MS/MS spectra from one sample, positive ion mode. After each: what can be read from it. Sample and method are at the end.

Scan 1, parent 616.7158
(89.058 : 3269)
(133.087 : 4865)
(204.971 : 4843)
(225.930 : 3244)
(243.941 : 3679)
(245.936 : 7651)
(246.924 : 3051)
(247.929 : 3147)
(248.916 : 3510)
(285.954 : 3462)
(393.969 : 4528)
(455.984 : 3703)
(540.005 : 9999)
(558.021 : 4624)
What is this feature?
Likely inorganic or metal-containing ion. tR 4.6 min.

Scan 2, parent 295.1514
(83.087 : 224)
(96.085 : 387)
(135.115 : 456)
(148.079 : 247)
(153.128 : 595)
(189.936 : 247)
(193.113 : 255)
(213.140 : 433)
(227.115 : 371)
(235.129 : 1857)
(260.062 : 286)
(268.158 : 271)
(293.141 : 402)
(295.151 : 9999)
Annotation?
Tentative composition C14H24NaO5+. tR 4.3 min.

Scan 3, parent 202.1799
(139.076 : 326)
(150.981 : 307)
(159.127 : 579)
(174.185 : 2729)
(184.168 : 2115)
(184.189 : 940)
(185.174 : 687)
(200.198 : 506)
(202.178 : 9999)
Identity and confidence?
C11H24NO2+; most likely C11H23NO2 as [M+H]+. No structure assigned. tR 4.3 min.

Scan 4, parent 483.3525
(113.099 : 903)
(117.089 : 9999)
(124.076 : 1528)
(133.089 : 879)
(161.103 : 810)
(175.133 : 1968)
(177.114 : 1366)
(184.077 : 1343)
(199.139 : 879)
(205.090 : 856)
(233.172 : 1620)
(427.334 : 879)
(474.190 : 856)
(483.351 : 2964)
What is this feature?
Composition C24H51O9+; not identified further. Much of the strong signal is not assigned to this ion. tR 4.4 min.

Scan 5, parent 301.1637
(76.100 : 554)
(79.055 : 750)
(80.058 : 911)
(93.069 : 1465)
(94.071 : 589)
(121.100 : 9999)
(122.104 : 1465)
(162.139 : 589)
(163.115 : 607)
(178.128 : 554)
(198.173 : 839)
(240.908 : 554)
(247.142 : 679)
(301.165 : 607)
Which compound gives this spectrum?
Tentative composition C15H25O6+. tR 4.6 min.

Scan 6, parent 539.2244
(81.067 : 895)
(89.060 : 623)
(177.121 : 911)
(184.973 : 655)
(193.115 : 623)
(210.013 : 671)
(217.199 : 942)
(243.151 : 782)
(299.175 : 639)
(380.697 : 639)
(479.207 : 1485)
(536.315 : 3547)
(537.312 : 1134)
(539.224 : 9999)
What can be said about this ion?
Tentative composition C28H36NaO9+. tR 4.3 min.

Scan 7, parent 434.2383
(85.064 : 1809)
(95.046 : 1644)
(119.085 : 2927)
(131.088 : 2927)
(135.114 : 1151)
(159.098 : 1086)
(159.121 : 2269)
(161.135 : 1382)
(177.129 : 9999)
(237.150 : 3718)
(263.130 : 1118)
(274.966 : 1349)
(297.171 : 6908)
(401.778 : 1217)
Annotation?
Tentative composition C20H36NO9+. Much of the strong signal is not assigned to this ion. tR 4.5 min.

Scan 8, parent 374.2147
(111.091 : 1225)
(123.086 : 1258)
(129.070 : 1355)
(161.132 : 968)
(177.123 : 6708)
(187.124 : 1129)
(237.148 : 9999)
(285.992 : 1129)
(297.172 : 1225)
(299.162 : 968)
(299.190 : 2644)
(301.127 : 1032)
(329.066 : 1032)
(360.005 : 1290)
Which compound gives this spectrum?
Composition C18H32NO7+; not identified further. This scan alone may not settle the call. Much of the strong signal is not assigned to this ion. tR 4.6 min.

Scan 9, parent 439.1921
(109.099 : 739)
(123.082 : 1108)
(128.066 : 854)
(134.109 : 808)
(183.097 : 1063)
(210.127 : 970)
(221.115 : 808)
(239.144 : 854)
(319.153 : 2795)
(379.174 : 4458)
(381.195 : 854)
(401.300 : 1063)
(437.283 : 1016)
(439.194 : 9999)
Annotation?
Tentative composition C20H32NaO9+. This scan alone may not settle the call. tR 4.3 min.

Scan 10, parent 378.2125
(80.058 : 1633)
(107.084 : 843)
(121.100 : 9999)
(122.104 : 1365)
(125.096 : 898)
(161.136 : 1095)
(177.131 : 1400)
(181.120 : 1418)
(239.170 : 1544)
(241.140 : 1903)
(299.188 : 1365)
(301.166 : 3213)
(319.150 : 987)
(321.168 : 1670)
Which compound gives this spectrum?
Tentative composition C17H32NO8+. Much of the strong signal is not assigned to this ion. tR 4.6 min.

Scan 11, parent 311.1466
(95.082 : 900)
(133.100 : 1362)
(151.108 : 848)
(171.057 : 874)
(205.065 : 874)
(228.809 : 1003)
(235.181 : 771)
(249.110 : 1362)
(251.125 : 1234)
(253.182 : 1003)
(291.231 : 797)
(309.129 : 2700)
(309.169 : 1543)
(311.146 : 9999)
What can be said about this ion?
Tentative composition C14H24NaO6+. tR 4.4 min.

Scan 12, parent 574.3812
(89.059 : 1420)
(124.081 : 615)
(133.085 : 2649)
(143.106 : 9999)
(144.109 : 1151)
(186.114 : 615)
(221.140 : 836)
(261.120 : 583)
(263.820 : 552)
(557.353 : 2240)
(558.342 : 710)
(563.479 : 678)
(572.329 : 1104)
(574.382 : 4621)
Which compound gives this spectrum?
Tentative composition C26H56NO12+. tR 4.3 min.
Peak formulas, by exact mass: 89.059 C4H9O2+; 133.085 C6H13O3+; 143.106 C8H15O2+; 557.353 C26H53O12+ (loss of NH3); 574.382 C26H56NO12+ precursor

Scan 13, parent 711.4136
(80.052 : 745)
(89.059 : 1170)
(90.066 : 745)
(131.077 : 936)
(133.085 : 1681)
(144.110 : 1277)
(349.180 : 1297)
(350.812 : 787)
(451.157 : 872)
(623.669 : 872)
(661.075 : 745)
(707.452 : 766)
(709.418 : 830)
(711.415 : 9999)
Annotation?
Tentative composition C32H64NaO15+. This ion alone may not settle the call. tR 4.4 min.

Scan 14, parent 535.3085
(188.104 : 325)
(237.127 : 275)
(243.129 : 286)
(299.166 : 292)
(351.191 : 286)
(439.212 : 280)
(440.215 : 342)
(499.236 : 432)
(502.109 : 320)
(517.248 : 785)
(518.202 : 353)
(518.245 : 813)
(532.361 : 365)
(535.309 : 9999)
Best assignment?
Tentative composition C24H48NaO11+. This ion alone may not settle the call. tR 4.3 min.

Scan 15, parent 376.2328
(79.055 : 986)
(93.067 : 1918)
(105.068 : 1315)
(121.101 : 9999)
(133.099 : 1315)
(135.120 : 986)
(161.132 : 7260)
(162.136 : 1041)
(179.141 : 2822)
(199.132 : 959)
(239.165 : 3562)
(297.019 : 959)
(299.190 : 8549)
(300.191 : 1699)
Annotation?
C18H34NO7+; most likely C18H30O7 as [M+NH4]+. No structure assigned. This scan alone may not settle the call. tR 4.6 min.
Peak formulas, by exact mass: 79.055 C6H7+; 121.101 C9H13+; 161.132 C12H17+; 199.132 C11H19O3+ (loss of C7H15NO4); 239.165 C14H23O3+ (loss of C4H11NO4)

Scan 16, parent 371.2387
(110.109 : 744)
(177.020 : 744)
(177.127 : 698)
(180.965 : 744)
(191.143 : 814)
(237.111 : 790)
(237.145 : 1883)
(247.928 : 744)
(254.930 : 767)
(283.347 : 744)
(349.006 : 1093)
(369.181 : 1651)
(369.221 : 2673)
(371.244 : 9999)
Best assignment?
No confident match or formula. tR 4.6 min.

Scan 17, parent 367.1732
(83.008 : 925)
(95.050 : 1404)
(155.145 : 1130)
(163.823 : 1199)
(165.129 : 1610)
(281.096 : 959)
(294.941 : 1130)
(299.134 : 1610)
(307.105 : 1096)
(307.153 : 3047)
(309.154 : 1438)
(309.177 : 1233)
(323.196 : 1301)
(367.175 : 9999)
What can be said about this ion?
Precursor loses C2H4O2 to 307.153. By mass alone: 95.050 C6H7O+. tR 4.4 min.

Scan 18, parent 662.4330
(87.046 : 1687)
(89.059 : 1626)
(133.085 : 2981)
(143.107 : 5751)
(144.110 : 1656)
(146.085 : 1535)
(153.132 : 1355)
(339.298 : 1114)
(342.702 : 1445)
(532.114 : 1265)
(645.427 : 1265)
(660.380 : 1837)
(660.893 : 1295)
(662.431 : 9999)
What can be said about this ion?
Composition C30H64NO14+; not identified further. This scan alone may not settle the call. tR 4.4 min.

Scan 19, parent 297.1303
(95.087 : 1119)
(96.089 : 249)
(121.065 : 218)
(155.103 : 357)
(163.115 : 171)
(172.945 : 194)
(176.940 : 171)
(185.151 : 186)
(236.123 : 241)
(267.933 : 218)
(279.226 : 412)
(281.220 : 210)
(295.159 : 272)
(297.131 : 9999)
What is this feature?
Composition C13H22NaO6+; not identified further. This scan alone may not settle the call. tR 4.3 min.

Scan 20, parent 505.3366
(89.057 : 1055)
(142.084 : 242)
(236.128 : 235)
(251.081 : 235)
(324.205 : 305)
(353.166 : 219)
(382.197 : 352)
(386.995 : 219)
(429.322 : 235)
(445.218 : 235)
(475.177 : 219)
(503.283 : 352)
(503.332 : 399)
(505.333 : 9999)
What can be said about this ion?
Tentative composition C24H50NaO9+. This ion alone may not settle the call. tR 4.3 min.

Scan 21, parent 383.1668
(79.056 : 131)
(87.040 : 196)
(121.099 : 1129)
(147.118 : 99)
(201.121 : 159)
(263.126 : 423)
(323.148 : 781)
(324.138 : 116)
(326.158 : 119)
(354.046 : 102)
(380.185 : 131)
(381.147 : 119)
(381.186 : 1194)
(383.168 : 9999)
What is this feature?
Tentative composition C17H28NaO8+. This scan alone may not settle the call. tR 4.6 min.

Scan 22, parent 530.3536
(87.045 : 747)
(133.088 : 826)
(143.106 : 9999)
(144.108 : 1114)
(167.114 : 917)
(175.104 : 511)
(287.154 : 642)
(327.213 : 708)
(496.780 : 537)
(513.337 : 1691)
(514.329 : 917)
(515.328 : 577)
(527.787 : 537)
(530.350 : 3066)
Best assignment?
C24H52NO11+; most likely C24H48O11 as [M+NH4]+. No structure assigned. This scan alone may not settle the call. tR 4.3 min.
Peak formulas, by exact mass: 87.045 C4H7O2+; 143.106 C8H15O2+; 530.350 C24H52NO11+ precursor
Chance of each structure for C24H48O11 [M+NH4]+: CCCCCC(=O)OCCOCCOCCOCCOCCOCCOCCOCCOCCO 0.39; CCC(C)CC(=O)OCCOCCOCCOCCOCCOCCOCCOCCOCCO (in silico) 0.06; other 0.55

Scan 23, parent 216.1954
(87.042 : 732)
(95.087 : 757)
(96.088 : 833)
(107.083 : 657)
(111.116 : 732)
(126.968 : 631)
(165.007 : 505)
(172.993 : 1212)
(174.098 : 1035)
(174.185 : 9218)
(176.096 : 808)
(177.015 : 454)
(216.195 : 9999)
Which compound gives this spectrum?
Tentative composition C12H26NO2+. tR 4.5 min.
Peak formulas, by exact mass: 111.116 C8H15+ (loss of C4H11NO2); 174.185 C10H24NO+ (loss of C2H2O); 216.195 C12H26NO2+ precursor
Chance of each structure for C12H25NO2 [M+H]+: 4-(hexylamino)butyl acetate, CCCCCCNCCCCOC(C)=O 0.10; other 0.90

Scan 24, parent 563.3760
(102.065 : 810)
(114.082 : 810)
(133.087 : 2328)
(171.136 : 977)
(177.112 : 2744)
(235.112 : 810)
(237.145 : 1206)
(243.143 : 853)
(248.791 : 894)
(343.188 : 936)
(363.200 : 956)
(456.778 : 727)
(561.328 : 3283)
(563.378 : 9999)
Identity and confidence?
Tentative composition C27H56NaO10+. This ion alone may not settle the call. tR 4.6 min.

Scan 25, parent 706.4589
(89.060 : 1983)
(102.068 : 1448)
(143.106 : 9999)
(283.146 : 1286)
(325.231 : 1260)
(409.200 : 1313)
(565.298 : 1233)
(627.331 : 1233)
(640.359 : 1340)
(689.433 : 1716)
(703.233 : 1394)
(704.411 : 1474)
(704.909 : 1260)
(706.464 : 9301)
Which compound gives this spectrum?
Precursor loses NH3 to 689.433. By mass alone: 89.060 C4H9O2+. Commonly read as 89.060 (polyethylene glycol unit), though other structures fit. tR 4.4 min.

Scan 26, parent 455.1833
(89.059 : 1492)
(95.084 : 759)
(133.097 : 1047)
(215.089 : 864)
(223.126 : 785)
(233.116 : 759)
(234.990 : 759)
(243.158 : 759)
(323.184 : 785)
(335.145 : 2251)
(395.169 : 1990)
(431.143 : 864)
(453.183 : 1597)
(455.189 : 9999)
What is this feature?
By mass alone: 133.097 C5H13N2O2+, 89.059 C4H9O2+. Commonly read as 89.059 (polyethylene glycol unit), though other structures fit. tR 4.3 min.

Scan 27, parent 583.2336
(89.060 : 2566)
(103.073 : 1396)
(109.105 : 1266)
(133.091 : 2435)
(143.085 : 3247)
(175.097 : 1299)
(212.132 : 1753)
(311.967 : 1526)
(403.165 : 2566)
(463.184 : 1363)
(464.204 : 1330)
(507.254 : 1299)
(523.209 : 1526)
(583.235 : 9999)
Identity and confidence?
Tentative composition C26H40NaO13+. This scan alone may not settle the call. tR 4.4 min.

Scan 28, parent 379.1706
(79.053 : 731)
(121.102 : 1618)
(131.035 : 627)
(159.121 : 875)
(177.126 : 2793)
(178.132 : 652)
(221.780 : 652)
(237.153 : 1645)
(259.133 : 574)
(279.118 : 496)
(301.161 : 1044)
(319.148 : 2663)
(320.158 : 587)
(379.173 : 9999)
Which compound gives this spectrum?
Composition C18H28NaO7+; not identified further. This scan alone may not settle the call. tR 4.5 min.

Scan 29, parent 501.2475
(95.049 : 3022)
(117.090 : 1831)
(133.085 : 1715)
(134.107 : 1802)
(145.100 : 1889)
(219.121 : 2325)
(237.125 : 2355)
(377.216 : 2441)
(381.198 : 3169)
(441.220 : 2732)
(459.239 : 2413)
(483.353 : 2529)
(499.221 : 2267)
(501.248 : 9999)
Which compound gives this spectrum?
Tentative composition C28H37O8+. This scan alone may not settle the call. tR 4.3 min.

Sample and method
Sample origin: Homo sapiens
Acquired on: maXis impact HD
Preparation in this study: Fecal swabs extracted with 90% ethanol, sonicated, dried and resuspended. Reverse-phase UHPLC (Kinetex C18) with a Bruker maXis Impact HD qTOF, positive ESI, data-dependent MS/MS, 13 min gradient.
Extract: 90% ethanol-water
Method: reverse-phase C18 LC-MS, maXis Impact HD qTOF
Material: stool (fecal swab)
Title: American Gut Phase 1 - Metabolomics
